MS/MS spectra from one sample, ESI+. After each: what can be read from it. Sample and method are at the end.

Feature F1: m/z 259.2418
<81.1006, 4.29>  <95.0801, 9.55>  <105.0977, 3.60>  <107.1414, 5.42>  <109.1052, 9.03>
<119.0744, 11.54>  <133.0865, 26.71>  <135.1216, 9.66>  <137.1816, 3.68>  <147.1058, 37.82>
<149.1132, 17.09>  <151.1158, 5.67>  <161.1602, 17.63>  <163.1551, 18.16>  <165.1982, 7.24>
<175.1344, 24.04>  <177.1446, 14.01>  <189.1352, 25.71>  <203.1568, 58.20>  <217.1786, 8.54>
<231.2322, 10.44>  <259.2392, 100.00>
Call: Not annotated. RT = 29.4 min

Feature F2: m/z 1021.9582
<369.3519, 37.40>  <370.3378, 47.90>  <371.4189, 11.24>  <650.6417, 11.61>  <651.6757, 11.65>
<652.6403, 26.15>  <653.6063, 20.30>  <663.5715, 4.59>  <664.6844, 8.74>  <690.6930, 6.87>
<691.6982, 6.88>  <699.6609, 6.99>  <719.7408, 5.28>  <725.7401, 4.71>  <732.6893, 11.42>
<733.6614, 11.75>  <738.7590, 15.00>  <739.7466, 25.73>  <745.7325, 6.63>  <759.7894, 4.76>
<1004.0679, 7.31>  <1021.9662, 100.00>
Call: Tentative composition C72H123O2+. What was isolated is the M+2 isotope of that ion. RT = 29.5 min

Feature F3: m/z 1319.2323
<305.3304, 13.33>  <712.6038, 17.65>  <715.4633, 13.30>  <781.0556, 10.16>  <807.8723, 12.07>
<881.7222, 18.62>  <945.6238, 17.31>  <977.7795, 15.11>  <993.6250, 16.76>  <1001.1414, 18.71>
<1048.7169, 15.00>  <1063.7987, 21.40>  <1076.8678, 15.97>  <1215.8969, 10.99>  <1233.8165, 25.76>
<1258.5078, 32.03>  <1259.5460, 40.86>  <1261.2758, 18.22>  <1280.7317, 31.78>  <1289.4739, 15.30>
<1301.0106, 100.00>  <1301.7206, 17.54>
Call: Tentative composition C90H160NO4+. Another ion of the same compound would help confirm this. RT = 29.5 min

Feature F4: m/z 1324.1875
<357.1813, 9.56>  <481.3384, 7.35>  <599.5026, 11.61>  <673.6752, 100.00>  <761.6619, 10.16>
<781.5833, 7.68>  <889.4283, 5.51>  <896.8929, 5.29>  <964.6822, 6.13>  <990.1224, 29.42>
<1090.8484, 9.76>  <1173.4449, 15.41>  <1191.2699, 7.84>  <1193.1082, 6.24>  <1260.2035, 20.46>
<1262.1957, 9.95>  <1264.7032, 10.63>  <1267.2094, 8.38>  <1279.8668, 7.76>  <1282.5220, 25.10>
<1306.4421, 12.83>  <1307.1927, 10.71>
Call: Ion formula C90H156NaO4+; adduct and structure open. Another ion of the same compound would help confirm this. RT = 29.5 min

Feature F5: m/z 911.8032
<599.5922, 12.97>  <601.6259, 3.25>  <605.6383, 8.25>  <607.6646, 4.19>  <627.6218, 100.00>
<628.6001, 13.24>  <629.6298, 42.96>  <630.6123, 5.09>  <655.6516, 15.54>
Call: Ion formula C57H108NaO6+; adduct and structure open. A better scan would help confirm this. RT = 29.5 min

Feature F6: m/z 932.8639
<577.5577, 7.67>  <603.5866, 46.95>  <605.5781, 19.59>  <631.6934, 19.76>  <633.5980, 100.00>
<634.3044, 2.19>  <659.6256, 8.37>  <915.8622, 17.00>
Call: Tentative composition C59H114NO6+. A better scan would help confirm this. RT = 29.5 min

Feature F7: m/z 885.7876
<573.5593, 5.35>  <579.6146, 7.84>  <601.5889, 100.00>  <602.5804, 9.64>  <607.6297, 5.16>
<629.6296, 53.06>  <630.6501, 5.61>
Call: Ion C55H106NaO6+, likely [M+Na]+ of C55H106O6; structure open. Likely class: Glycerolipids. A better scan would help confirm this. RT = 29.6 min

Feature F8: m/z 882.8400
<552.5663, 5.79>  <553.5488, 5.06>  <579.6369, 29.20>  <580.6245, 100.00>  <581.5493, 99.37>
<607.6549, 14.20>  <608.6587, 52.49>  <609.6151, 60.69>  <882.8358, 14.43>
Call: Tentative composition C55H110NO6+. What was isolated is the M+2 isotope of that ion. RT = 29.6 min

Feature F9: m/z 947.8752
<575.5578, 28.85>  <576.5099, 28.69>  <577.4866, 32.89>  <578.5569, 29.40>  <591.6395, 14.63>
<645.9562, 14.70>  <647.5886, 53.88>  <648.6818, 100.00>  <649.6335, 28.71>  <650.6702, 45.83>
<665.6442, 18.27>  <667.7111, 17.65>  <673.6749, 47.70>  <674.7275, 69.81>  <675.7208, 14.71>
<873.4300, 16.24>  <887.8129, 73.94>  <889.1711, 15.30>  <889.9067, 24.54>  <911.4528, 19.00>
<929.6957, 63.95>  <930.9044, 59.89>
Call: Tentative composition C59H115N2O6+. Another ion of the same compound would help confirm this. RT = 29.6 min

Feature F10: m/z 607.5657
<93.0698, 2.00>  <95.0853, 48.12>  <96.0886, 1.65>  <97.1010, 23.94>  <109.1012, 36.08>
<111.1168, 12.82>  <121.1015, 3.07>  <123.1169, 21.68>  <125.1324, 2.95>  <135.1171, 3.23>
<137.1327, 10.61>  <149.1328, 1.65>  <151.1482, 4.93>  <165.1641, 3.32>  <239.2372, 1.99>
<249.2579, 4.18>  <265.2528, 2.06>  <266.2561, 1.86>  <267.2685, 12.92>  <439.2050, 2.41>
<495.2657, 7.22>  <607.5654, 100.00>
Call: Ion formula C39H75O4+; adduct and structure open. Likely class: Glycerolipids. RT = 29.6 min.
Peaks: 93.0698 = C7H9+; 95.0853 = C7H11+; 97.1010 = C7H13+; 109.1012 = C8H13+; 111.1168 = C8H15+; 121.1015 = C9H13+; 123.1169 = C9H15+; 125.1324 = C9H17+; 135.1171 = C10H15+; 137.1327 = C10H17+; 151.1482 = C11H19+; 165.1641 = C12H21+; 239.2372 = C16H31O+; 249.2579 = C18H33+; 265.2528 = C18H33O+; 267.2685 = C18H35O+; 607.5654 = C39H75O4+ (precursor)

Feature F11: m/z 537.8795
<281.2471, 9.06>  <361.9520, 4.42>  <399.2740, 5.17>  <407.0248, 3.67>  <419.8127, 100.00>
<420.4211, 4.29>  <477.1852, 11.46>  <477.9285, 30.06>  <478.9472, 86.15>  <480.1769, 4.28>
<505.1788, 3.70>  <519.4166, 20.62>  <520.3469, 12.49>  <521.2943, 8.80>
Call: Reads as inorganic or metal-containing ion. A better scan would help confirm this. RT = 29.7 min

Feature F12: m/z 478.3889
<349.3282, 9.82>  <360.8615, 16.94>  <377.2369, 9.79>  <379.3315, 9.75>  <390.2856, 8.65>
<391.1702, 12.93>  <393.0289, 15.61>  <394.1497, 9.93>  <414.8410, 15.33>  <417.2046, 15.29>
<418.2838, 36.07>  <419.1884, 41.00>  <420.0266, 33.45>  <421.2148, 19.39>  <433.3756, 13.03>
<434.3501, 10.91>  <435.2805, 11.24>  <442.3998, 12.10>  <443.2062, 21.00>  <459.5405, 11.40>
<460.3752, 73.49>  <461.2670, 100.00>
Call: Tentative composition C29H52NO4+. RT = 29.8 min

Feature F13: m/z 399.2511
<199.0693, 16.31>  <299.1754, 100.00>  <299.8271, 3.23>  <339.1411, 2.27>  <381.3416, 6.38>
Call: Ion formula C18H40O7P+; adduct and structure open. A better scan would help confirm this. RT = 30.1 min

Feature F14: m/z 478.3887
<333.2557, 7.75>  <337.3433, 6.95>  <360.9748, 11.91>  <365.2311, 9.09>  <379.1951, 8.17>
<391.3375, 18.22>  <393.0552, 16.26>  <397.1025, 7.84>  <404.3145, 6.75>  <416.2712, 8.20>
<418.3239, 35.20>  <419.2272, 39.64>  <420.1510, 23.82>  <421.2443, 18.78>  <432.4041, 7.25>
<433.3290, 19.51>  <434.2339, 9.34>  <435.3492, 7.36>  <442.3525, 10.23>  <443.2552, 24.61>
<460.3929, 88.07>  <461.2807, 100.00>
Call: Tentative composition C29H52NO4+. RT = 30.2 min

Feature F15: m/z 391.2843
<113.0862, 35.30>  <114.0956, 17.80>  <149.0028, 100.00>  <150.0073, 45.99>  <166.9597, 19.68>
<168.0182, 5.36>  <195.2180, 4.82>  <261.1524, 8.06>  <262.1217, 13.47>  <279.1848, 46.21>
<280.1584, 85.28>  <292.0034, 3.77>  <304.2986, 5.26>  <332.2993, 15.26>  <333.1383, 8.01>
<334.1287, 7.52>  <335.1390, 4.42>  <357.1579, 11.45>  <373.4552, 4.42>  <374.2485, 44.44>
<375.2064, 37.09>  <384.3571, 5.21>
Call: Ion formula C24H39O4+; adduct and structure open. A better scan would help confirm this. Some main peaks are unassigned, so the spectrum may be mixed. RT = 30.3 min

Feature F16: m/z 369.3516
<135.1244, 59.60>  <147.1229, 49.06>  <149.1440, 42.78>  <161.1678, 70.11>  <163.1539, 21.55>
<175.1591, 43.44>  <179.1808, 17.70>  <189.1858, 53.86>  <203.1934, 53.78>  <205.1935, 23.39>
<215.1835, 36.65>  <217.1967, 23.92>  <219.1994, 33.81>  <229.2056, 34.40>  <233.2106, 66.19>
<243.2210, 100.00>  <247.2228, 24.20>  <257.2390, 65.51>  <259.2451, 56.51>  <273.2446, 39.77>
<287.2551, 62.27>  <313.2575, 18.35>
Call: Tentative composition C27H45+. A better scan would help confirm this. Some main peaks are unassigned, so the spectrum may be mixed. RT = 30.4 min

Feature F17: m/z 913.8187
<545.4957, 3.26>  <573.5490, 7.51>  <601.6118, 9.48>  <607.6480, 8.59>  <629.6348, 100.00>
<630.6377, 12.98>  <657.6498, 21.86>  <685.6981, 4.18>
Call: Ion formula C57H110NaO6+; adduct and structure open. Another ion of the same compound would help confirm this. RT = 30.5 min

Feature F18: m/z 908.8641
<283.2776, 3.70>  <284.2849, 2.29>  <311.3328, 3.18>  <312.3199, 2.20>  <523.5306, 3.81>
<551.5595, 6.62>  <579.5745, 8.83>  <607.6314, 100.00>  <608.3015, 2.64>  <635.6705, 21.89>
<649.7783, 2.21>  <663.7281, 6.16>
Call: Tentative composition C57H114NO6+. RT = 30.5 min

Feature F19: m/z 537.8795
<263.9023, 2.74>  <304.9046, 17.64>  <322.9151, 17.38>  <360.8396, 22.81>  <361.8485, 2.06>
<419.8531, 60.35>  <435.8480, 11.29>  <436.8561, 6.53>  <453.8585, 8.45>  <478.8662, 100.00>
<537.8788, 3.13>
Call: Reads as inorganic or metal-containing ion. RT = 30.6 min

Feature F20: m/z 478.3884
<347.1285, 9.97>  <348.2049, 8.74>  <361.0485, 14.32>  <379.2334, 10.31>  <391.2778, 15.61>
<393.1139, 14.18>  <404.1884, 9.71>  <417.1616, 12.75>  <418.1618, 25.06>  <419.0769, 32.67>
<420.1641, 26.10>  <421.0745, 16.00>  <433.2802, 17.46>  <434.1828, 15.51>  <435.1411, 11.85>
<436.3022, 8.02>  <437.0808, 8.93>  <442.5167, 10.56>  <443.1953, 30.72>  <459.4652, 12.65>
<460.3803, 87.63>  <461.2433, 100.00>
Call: Tentative composition C29H52NO4+. RT = 30.7 min

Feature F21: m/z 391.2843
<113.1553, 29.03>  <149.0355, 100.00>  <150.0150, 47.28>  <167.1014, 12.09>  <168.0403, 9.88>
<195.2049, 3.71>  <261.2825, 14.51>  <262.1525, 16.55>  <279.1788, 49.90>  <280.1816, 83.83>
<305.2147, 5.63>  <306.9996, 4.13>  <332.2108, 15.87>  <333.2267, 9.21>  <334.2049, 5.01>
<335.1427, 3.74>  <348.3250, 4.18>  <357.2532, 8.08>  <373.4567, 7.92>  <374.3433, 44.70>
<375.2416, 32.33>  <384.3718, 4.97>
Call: Ion formula C24H39O4+; adduct and structure open. A better scan would help confirm this. Some main peaks are unassigned, so the spectrum may be mixed. RT = 30.7 min

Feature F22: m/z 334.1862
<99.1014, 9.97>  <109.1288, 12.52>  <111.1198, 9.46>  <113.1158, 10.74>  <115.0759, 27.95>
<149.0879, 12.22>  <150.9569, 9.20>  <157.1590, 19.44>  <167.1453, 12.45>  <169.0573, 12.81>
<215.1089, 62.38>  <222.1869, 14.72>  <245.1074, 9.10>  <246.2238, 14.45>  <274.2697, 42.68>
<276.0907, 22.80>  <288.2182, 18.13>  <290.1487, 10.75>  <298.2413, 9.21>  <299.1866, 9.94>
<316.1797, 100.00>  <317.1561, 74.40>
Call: Fragments with one fitting formula: 157.1590 C10H21O+, 115.0759 C6H11O2+. RT = 30.7 min

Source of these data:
Mass spectrometer: LTQ Velos ETD
Method: LC-MS/MS lipidomics positive mode
Run type: pooled QC
Data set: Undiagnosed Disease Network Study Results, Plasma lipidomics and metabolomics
